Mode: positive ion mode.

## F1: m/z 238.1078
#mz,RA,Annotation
166.087,1000,C9H12NO2+ (C3H4O2 lost)
238.108,716,precursor
151.061,278,
192.101,198,C11H14NO2+ (CH2O2 lost)
193.111,86,
167.089,69,
199.032,59,
120.079,46,
Which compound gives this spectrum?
Ion formula probably C12H16NO4+. This ion alone may not settle the call. (p = 0.58). Retention 0.8 min.

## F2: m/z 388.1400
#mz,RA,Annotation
388.139,1000,precursor
302.103,854,C16H16NO5+ (C4H6O2 lost)
270.076,498,C15H12NO4+
303.108,209,
242.081,194,C14H12NO3+
288.085,117,C15H14NO5+
271.085,103,C15H13NO4+•
238.050,65,C14H8NO3+
210.055,61,C13H8NO2+
211.098,61,
What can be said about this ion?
Ion formula probably C20H22NO7+. (p = 0.51). Retention 3.1 min.

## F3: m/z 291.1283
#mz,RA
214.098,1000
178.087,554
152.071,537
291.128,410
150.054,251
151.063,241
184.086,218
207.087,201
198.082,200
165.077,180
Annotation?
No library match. No confident formula. Retention 3.2 min.

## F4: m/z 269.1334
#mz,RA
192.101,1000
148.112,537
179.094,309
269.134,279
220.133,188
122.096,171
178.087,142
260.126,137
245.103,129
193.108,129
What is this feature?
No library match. No confident formula. Small ions: 148.112 C10H14N+. Retention 3.2 min.

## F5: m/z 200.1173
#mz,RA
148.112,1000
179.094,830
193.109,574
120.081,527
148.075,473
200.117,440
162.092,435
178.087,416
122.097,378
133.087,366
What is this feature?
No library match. No confident formula. Small ions: 148.112 C10H14N+, 120.081 C8H10N+. Possible markers: 120.081 (phenylalanine immonium). Retention 3.2 min.

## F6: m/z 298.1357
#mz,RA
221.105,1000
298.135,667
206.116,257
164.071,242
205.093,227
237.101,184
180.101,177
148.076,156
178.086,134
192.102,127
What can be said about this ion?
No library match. No confident formula. Retention 3.2 min.

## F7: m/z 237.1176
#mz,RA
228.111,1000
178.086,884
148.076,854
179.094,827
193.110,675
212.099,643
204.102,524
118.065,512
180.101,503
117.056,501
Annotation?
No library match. No confident formula. Small ions: 118.065 C8H8N+. Retention 3.3 min.

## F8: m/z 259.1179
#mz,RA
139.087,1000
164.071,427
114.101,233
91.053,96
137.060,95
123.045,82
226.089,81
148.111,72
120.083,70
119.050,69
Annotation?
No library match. No confident formula. Small ions: 137.060 C8H9O2+. Retention 3.3 min.

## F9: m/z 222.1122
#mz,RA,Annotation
166.087,1000,C9H12NO2+ (C3H4O lost)
192.101,753,C11H14NO2+ (CH2O lost)
148.075,580,C9H10NO+ (C3H6O2 lost)
151.062,564,C8H9NO2+•
120.080,443,C8H10N+
193.108,362,
134.059,309,
178.087,309,C10H12NO2+ (C2H4O lost)
222.111,282,precursor
180.102,280,C10H14NO2+ (C2H2O lost)
Best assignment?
C12H16NO3+; most likely C12H15NO3 as [M+H]+. No structure assigned. (p = 0.82). Retention 3.3 min.

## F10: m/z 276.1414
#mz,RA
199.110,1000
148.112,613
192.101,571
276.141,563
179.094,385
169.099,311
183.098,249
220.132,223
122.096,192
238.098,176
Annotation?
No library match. No confident formula. Small ions: 148.112 C10H14N+, 122.096 C8H12N+. Retention 3.4 min.

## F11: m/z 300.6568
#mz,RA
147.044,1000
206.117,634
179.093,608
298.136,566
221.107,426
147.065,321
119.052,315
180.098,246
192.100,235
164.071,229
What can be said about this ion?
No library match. No confident formula. Retention 3.5 min.

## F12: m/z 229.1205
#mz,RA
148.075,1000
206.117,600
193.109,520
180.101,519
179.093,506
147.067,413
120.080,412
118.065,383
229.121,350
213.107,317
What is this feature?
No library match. No confident formula. Small ions: 120.080 C8H10N+. Possible markers: 120.080 (phenylalanine immonium). Retention 3.6 min.

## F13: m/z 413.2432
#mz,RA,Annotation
234.149,1000,C14H20NO2+
175.135,195,C12H17N+•
235.152,157,
202.124,108,
205.109,90,
174.128,75,C12H16N+
206.119,72,
192.101,50,C11H14NO2+
174.091,39,
180.099,35,
Annotation?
C24H33N2O4+; most likely C24H32N2O4 as [M+H]+. No structure assigned. (p = 0.80). Retention 3.6 min.

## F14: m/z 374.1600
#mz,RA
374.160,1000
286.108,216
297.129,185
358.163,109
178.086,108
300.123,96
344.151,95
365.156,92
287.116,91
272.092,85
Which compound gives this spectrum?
Ion formula probably C20H24NO6+. Retention 3.6 min.

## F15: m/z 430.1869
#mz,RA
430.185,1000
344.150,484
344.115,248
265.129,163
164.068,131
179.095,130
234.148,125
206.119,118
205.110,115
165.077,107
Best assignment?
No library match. Formula candidates: C20H29FNO8+ (87% of fragment height). Retention 3.6 min.

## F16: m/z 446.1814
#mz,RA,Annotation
446.181,1000,precursor
164.071,452,C9H10NO2+
300.123,176,C17H18NO4+
165.076,111,
360.144,97,C19H22NO6+ (C4H6O2 lost)
386.160,84,C21H24NO6+ (C2H4O2 lost)
301.127,57,
233.144,54,
206.117,51,C12H16NO2+
234.147,38,
Identity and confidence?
[M+H]+ of C23H27NO8; best candidate, uncertain: Dubiusine, COc1cc2c(cc1OC(=O)CC(C)O)C1C(OC2=O)C(OC(C)=O)C=C2CCN(C)C21. (p = 0.67). Retention 3.6 min.
Ranked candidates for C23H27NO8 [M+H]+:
Dubiusine, COc1cc2c(cc1OC(=O)CC(C)O)C1C(OC2=O)C(OC(C)=O)C=C2CCN(C)C21: 67%
not listed: 33%

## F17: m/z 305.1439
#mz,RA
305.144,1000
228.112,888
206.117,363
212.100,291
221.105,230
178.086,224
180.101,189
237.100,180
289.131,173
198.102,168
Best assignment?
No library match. No confident formula. Retention 3.6 min.

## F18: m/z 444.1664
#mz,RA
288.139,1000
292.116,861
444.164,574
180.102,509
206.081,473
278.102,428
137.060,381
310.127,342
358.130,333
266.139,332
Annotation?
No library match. No confident formula. Retention 3.7 min.

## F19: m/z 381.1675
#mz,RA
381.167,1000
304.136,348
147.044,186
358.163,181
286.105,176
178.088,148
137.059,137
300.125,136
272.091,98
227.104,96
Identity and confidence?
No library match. No confident formula. Precursor loses C8H13NO5 to 178.088. Retention 3.7 min.

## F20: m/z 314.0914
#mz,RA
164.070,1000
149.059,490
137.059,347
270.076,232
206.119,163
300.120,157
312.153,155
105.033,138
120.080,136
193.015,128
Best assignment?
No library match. No confident formula. Small ions: 120.080 C8H10N+. Retention 3.7 min.

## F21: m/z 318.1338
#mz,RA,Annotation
164.071,1000,C9H10NO2+
270.075,185,C15H12NO4+ (C2H8O lost)
318.134,162,precursor
120.081,111,C8H10N+
165.074,103,
300.123,87,C17H18NO4+ (H2O lost)
150.056,55,
271.080,47,
286.109,42,
Identity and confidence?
C17H20NO5+; most likely C17H19NO5 as [M+H]+. No structure assigned. (p = 0.70). Retention 3.7 min.

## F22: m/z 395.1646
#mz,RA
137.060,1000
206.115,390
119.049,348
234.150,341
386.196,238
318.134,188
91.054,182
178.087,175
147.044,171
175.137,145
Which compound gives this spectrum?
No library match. No confident formula. Small ions: 137.060 C8H9O2+, 91.054 C7H7+. Possible markers: 91.054 (benzyl or tropylium). Retention 3.8 min.

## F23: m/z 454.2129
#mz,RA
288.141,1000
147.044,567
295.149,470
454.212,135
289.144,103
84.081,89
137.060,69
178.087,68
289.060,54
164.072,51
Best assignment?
Ion formula probably C28H28N3O3+. Retention 3.9 min.

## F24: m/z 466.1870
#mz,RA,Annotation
466.186,1000,precursor
318.133,273,C17H20NO5+
164.072,158,
103.054,123,C8H7+
131.049,109,C9H7O+
107.049,98,C7H7O+
137.059,55,C8H9O2+
319.140,54,
114.102,52,
147.043,48,C9H7O2+
What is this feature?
Ion formula probably C26H28NO7+. (p = 0.53). Retention 4.0 min.
Ranked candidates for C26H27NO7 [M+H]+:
COc1cc(C2C(C(=O)C=Cc3ccccc3)=C(O)C(=O)N2CCCCCC(=O)O)ccc1O: 21%
COc1ccc(C2C(Cc3ccc(O)cc3)C(=O)N2c2cc(OC)c(OC)c(OC)c2)cc1O: 5%
not listed: 74%

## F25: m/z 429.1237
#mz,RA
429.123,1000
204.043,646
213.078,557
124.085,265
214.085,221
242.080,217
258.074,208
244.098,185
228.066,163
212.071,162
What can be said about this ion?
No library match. No confident formula. Retention 4.0 min.

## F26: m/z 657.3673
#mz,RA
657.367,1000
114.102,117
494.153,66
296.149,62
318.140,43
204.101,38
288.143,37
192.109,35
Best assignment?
The ion is C28H58NaO15+. This ion alone may not settle the call. Retention 4.0 min.

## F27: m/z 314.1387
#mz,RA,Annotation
166.086,1000,C9H12NO2+
149.059,542,C9H9O2+
314.136,486,precursor
103.053,406,C8H7+
107.049,392,C7H7O+
131.050,219,
105.033,100,C7H5O+
206.122,81,
192.100,78,
104.058,75,
What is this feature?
Ion formula probably C18H20NO4+. This ion alone may not settle the call. (p = 0.58). Retention 4.1 min.

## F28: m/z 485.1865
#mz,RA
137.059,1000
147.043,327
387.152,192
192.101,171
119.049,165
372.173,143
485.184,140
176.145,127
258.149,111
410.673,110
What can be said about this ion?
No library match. No confident formula. Retention 4.2 min.

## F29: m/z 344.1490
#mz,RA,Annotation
344.150,1000,precursor
179.094,731,C10H13NO2+•
192.102,367,C11H14NO2+
164.070,363,C9H10NO2+
180.099,358,
178.087,302,C10H12NO2+
121.085,146,C5H13O3+
312.123,104,C18H18NO4+ (CH4O lost)
120.082,92,
137.060,86,C8H9O2+
What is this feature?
C19H22NO5+; most likely C19H21NO5 as [M+H]+. No structure assigned. (p = 0.82). Retention 4.3 min.
Ranked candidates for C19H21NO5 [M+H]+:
COc1cc(C(=O)CN=Cc2cc(C)cc(OC)c2OC)ccc1O: 10%
CCC(=NCC(=O)COc1cccc(O)c1)c1ccc(O)c(C)c1O: 7%
COc1ccc(C(=O)CN=Cc2cc(C)cc(OC)c2OC)cc1O: 5%
not listed: 78%

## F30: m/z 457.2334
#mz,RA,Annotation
457.233,1000,precursor
381.217,714,C23H29N2O3+ (C2H4O3 lost)
382.222,196,
353.223,170,C22H29N2O2+
369.181,83,C21H25N2O4+ (C4H8O2 lost)
413.246,81,
178.087,70,C10H12NO2+
180.101,54,C10H14NO2+
397.212,49,C23H29N2O4+ (C2H4O2 lost)
165.078,48,
Identity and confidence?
Ion formula probably C25H33N2O6+. (p = 0.53). Retention 4.4 min.

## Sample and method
Source given for the study: food metagenome
MS platform: maXis
Preparation in this study: Standard ethanol extraction; C18 reversed-phase UHPLC; Bruker maXis Impact Q-TOF, positive polarity LC-MS/MS.
Extract: ethanol
Material: green olive
Method: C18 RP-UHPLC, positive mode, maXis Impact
Title: GFOP - Food - Plate12 fruit vegetable
Keywords: Global FoodOmics, food, fruit, vegetable, GFOP, metabolome
